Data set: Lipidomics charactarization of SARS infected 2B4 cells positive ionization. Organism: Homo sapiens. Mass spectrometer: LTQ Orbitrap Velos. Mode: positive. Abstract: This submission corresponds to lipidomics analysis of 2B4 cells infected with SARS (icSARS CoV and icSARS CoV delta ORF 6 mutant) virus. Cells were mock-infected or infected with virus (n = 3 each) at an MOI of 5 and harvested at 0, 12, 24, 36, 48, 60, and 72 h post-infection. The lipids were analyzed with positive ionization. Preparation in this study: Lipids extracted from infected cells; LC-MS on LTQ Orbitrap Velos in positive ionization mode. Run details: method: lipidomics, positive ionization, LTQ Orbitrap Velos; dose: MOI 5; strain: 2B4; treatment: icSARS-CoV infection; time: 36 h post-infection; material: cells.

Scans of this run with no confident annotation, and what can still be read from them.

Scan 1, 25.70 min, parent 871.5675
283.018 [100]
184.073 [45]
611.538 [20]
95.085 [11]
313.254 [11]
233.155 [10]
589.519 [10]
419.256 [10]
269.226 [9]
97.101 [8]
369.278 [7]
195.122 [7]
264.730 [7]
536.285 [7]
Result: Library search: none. Formula: undetermined. Fragments with one fitting formula: 97.101 C7H13+, 95.085 C7H11+.

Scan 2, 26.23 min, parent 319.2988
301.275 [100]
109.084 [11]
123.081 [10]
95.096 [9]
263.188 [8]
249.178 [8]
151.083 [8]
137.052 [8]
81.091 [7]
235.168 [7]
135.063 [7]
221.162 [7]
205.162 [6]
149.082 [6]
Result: Composition C22H39O+; not identified further. This scan alone may not settle the call. Much of the strong signal is not assigned to this ion.

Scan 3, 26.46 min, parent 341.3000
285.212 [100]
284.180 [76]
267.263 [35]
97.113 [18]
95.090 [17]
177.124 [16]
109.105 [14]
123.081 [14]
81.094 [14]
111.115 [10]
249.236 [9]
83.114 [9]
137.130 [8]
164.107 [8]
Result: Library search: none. Formula: undetermined. Fragments with one fitting formula: 123.081 C8H11O+.

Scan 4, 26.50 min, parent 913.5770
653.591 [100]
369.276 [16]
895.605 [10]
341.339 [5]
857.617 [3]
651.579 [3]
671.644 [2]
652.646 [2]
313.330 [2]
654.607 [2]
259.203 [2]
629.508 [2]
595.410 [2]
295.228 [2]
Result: Composition C49H86O13P+; not identified further. This scan alone may not settle the call.

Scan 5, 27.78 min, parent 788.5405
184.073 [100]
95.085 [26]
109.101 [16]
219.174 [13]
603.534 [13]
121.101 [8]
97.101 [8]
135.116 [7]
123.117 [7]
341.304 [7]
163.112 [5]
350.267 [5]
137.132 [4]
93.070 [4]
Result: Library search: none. Formula: undetermined. Fragments with one fitting formula: 135.116 C10H15+, 123.117 C9H15+, 121.101 C9H13+, 109.101 C8H13+, 97.101 C7H13+, 95.085 C7H11+.

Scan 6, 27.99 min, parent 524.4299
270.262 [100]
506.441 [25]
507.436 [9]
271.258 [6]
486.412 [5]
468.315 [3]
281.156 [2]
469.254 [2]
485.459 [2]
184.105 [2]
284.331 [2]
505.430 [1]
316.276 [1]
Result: Tentative composition C31H58NO5+. This scan alone may not settle the call. Much of the strong signal is not assigned to this ion.

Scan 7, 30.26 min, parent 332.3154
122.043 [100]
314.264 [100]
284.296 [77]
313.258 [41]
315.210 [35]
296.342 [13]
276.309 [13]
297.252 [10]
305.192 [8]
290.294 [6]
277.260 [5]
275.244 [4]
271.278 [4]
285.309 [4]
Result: Tentative composition C19H42NO3+. Much of the strong signal is not assigned to this ion.

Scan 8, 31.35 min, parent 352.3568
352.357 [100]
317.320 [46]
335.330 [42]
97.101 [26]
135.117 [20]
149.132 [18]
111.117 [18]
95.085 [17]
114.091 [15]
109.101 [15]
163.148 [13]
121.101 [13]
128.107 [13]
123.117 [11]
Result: A weak lead: FA 23:1 amide, C23H45NO, [M+H]+.
Peak formulas, by exact mass: 95.085 C7H11+; 97.101 C7H13+; 109.101 C8H13+; 111.117 C8H15+; 114.091 C6H12NO+; 121.101 C9H13+; 123.117 C9H15+; 128.107 C7H14NO+; 135.117 C10H15+; 149.132 C11H17+; 163.148 C12H19+; 317.320 C23H41+; 335.330 C23H43O+; 352.357 C23H46NO+ precursor

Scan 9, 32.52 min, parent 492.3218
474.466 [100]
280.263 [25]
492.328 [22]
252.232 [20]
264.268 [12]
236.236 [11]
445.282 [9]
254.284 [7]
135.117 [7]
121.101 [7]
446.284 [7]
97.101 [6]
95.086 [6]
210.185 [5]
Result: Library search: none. Formula: undetermined. Fragments with one fitting formula: 135.117 C10H15+, 121.101 C9H13+, 97.101 C7H13+, 95.086 C7H11+.

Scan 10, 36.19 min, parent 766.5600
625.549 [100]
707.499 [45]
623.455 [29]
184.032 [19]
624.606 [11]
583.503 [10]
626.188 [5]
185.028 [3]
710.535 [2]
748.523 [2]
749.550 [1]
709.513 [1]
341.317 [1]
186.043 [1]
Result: Tentative composition C40H81NO10P+. This scan alone may not settle the call.

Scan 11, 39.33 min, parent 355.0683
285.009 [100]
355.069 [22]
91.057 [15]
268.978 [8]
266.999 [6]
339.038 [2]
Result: Likely siloxane background ion.

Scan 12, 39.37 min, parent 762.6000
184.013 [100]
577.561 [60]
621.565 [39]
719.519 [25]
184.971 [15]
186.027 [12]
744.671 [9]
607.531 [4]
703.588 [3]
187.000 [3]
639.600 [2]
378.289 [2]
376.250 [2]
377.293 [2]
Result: Ion C42H85NO8P+, likely [M+H]+ of C42H84NO8P; structure open. Class: Glycerophospholipids. This scan alone may not settle the call.
Peak formulas, by exact mass: 577.561 C41H71N+•; 607.531 C38H71O5+

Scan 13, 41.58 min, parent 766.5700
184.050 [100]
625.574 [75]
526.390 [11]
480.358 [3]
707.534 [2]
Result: Tentative composition C44H81NO7P+. This scan alone may not settle the call.

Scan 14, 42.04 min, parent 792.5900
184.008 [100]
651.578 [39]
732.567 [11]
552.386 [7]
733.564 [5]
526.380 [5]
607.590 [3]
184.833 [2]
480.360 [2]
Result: Tentative composition C46H83NO7P+. This scan alone may not settle the call.

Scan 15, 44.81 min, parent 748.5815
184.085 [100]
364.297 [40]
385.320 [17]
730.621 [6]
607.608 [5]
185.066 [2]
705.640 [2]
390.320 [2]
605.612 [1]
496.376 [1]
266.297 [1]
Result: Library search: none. Ranked ion formulas (unconfirmed): C41H83NO8P+ 0.58. The first would be C41H82NO8P as [M+H]+.

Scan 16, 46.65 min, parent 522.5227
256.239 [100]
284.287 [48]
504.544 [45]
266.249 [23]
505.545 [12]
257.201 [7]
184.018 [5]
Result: Tentative composition C34H68NO2+.
Peak formulas, by exact mass: 266.249 C17H32NO+

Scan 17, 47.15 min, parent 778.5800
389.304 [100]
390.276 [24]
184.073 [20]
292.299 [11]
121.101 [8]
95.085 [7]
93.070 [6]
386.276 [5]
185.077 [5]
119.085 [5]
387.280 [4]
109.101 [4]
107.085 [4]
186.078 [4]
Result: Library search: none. Formula: undetermined. Fragments with one fitting formula: 121.101 C9H13+, 95.085 C7H11+, 93.070 C7H9+.

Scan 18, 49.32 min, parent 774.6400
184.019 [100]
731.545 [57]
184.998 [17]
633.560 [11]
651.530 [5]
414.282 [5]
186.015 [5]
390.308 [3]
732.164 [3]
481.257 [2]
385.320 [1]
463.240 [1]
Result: Tentative composition C44H89NO7P+. Much of the strong signal is not assigned to this ion.

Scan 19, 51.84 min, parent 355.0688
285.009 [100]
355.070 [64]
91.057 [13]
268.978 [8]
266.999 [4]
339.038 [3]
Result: Likely siloxane background ion.

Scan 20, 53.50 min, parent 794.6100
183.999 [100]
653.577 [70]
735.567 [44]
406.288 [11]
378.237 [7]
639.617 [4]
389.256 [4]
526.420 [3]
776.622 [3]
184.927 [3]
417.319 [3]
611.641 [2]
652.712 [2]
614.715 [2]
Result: Tentative composition C46H85NO7P+. Class: Glycerophospholipids.
Peak formulas, by exact mass: 735.567 C44H80O6P+

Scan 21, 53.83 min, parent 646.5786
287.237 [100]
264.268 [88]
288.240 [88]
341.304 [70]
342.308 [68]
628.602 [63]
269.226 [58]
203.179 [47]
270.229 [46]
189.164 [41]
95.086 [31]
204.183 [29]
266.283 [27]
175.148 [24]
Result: Tentative composition C41H76NO4+.
Peak formulas, by exact mass: 95.086 C7H11+; 175.148 C13H19+; 189.164 C14H21+; 203.179 C15H23+; 264.268 C18H34N+; 266.283 C18H36N+; 269.226 C20H29+; 287.237 C20H31O+; 341.304 C21H41O3+

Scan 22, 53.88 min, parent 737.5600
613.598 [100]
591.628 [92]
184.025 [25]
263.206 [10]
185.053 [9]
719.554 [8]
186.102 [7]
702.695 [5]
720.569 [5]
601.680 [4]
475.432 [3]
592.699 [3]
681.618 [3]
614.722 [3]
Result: Tentative composition C42H78N2O6P+. This scan alone may not settle the call.

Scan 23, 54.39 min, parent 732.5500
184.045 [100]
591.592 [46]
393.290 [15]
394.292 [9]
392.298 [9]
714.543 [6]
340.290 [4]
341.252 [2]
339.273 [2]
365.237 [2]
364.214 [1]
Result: Tentative composition C40H79NO8P+. This scan alone may not settle the call.

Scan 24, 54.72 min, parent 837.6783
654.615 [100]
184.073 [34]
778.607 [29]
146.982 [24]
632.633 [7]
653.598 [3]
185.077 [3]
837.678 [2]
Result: Likely the lipid SM 42:1;O2 (C47H95N2O6P, [M+Na]+).
Peak formulas, by exact mass: 146.982 C2H5NaO4P+; 778.607 C44H86NNaO6P+; 837.678 C47H95N2NaO6P+ precursor

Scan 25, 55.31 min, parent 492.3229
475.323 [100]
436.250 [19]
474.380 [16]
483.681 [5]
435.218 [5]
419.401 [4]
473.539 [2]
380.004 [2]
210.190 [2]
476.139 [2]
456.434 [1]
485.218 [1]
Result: Tentative composition C28H47NO4P+. This ion alone may not settle the call.
Peak formulas, by exact mass: 475.323 C28H46NO3P+•

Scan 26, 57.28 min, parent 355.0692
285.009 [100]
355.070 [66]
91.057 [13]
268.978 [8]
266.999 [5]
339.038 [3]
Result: Likely siloxane background ion.

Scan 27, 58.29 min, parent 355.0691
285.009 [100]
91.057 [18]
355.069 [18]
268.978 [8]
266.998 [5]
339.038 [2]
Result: Likely siloxane background ion.

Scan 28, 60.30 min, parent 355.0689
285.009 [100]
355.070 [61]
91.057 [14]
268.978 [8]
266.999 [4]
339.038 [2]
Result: Likely siloxane background ion.

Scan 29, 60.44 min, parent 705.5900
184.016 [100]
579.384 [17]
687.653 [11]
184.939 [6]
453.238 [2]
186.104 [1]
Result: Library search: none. Ranked ion formulas (unconfirmed): C39H82N2O6P+ 0.09.
